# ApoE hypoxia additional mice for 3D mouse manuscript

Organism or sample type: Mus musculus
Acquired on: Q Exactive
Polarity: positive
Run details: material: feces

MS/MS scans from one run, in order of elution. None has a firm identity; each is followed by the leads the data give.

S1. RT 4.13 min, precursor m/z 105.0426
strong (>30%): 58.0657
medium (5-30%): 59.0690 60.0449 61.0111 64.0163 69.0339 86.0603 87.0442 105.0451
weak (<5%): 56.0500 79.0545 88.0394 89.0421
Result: Best ion formula, uncertain: C4H6N2Na+. This ion alone may not settle the call. Much of the strong signal is not assigned to this ion.

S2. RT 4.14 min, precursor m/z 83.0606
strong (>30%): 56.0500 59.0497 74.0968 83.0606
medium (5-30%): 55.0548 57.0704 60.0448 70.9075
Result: [M+H]+ of C4H6N2; best candidate, uncertain: Fomepizole, Cc1cn[nH]c1. Likely class: Azoles.
Peaks:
  83.0606 = C4H7N2+ (precursor)
  56.0500 = C3H6N+ loss of HCN
Structure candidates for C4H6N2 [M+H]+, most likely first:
  63% Fomepizole, Cc1cn[nH]c1
  6% 4-methylimidazole, Cc1cnc[nH]1
  31% not listed

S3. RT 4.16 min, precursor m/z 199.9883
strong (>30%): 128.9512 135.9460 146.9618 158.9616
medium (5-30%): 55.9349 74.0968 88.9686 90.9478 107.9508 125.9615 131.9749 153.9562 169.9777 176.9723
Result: Likely inorganic or metal-containing ion.

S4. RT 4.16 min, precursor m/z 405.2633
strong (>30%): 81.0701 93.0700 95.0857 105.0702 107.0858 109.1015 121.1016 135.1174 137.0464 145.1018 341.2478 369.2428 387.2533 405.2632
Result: Composition C24H37O5+; not identified further.
Peaks:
  405.2632 = C24H37O5+ (precursor)
  387.2533 = C24H35O4+ loss of H2O
  369.2428 = C24H33O3+ loss of 2 H2O
  341.2478 = C23H33O2+ loss of CH2O2 + H2O
  145.1018 = C11H13+
  135.1174 = C10H15+
  121.1016 = C9H13+
  109.1015 = C8H13+
  107.0858 = C8H11+
  105.0702 = C8H9+
  95.0857 = C7H11+
  93.0700 = C7H9+
  81.0701 = C6H9+

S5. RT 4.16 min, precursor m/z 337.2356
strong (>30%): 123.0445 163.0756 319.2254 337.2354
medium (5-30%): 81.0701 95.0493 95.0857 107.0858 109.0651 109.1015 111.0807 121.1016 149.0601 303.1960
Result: Ion C18H34NaO4+, likely [M+Na]+ of C18H34O4; structure open. This ion alone may not settle the call.
Peaks:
  337.2354 = C18H34NaO4+ (precursor)
  319.2254 = C18H32NaO3+ loss of H2O
  123.0445 = C7H7O2+
  121.1016 = C9H13+
  111.0807 = C7H11O+
  109.1015 = C8H13+
  109.0651 = C7H9O+
  107.0858 = C8H11+
  95.0857 = C7H11+
  95.0493 = C6H7O+
  81.0701 = C6H9+

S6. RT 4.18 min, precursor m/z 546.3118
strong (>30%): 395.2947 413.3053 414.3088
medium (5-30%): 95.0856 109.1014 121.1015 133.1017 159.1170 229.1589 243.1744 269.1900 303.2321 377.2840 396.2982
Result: Best ion formula, uncertain: C27H48NO8S+.

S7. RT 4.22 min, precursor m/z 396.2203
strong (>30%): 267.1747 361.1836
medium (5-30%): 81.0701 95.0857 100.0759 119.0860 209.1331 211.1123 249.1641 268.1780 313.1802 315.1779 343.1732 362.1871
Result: Best ion formula, uncertain: C21H34NO4S+.
Peaks:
  361.1836 = C21H29O3S+ loss of H2O + NH3
  343.1732 = C21H27O2S+ loss of 2 H2O + NH3
  315.1779 = C20H27OS+ loss of CH7NO3
  313.1802 = C20H25O3+ loss of CH9NOS
  267.1747 = C19H23O+
  249.1641 = C19H21+
  211.1123 = C15H15O+
  209.1331 = C16H17+
  119.0860 = C9H11+
  95.0857 = C7H11+
  81.0701 = C6H9+

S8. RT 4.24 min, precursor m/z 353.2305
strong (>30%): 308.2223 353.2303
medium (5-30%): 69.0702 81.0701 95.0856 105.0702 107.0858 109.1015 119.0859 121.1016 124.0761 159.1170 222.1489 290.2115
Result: Ion C18H34NaO5+, likely [M+Na]+ of C18H34O5; structure open. This scan alone may not settle the call.
Peaks:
  353.2303 = C18H34NaO5+ (precursor)
  159.1170 = C12H15+
  121.1016 = C9H13+
  119.0859 = C9H11+
  109.1015 = C8H13+
  107.0858 = C8H11+
  105.0702 = C8H9+
  95.0856 = C7H11+
  81.0701 = C6H9+
  69.0702 = C5H9+

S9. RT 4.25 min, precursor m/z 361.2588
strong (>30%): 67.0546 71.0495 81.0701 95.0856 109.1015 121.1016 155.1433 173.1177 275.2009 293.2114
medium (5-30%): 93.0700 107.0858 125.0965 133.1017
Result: Tentatively the lipid FA 18:1;O4 methyl ester (C19H36O6, [M+H]+).
Peaks:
  293.2114 = C18H29O3+ loss of CH8O3
  275.2009 = C18H27O2+ loss of CH10O4
  173.1177 = C9H17O3+
  155.1433 = C10H19O+
  133.1017 = C10H13+
  125.0965 = C8H13O+
  121.1016 = C9H13+
  109.1015 = C8H13+
  107.0858 = C8H11+
  95.0856 = C7H11+
  93.0700 = C7H9+
  81.0701 = C6H9+
  71.0495 = C4H7O+
  67.0546 = C5H7+

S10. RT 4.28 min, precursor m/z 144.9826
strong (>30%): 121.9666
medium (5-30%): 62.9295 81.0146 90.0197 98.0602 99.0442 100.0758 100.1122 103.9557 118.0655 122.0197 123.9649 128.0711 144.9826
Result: Likely inorganic or metal-containing ion. This scan alone may not settle the call.

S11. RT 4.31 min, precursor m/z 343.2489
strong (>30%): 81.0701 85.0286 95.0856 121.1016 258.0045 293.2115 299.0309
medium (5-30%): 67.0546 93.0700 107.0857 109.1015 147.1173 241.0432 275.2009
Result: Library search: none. No formula scored well. Small ions: 121.1016 C9H13+, 109.1015 C8H13+, 107.0857 C8H11+, 95.0856 C7H11+, 93.0700 C7H9+, 85.0286 C4H5O2+, 81.0701 C6H9+, 67.0546 C5H7+.

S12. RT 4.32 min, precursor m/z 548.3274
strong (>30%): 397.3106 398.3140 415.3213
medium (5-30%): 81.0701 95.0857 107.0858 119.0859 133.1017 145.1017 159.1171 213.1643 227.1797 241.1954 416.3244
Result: Ion C27H50NO8S+, likely [M+NH4]+ of C27H46O8S; structure open.

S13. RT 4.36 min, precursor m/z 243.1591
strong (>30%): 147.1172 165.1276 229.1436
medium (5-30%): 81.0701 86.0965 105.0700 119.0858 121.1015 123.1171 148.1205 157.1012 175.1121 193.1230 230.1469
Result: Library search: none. No formula scored well. Small ions: 165.1276 C11H17O+, 123.1171 C9H15+, 121.1015 C9H13+, 86.0965 C5H12N+, 81.0701 C6H9+.

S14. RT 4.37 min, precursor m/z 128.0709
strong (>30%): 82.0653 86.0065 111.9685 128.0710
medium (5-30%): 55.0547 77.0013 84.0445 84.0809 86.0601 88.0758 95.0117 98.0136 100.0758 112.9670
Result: Best ion formula, uncertain: C6H10NO2+.
Peaks:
  128.0710 = C6H10NO2+ (precursor)
  100.0758 = C5H10NO+ loss of CO
  86.0601 = C4H8NO+ loss of C2H2O
  84.0809 = C5H10N+ loss of CO2
  84.0445 = C4H6NO+ loss of C2H4O
  82.0653 = C5H8N+ loss of CH2O2
  55.0547 = C4H7+ loss of C2H3NO2

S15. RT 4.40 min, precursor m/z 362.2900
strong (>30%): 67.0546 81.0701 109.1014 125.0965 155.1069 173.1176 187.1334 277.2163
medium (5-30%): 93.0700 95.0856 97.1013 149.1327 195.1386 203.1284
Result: Ion C19H40NO5+, likely [M+NH4]+ of C19H36O5; structure open. Likely class: Fatty Acyls.
Peaks:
  277.2163 = C18H29O2+ loss of CH11NO3
  203.1284 = C10H19O4+
  195.1386 = C12H19O2+
  187.1334 = C10H19O3+
  173.1176 = C9H17O3+
  155.1069 = C9H15O2+
  149.1327 = C11H17+
  125.0965 = C8H13O+
  109.1014 = C8H13+
  97.1013 = C7H13+
  95.0856 = C7H11+
  93.0700 = C7H9+
  81.0701 = C6H9+
  67.0546 = C5H7+
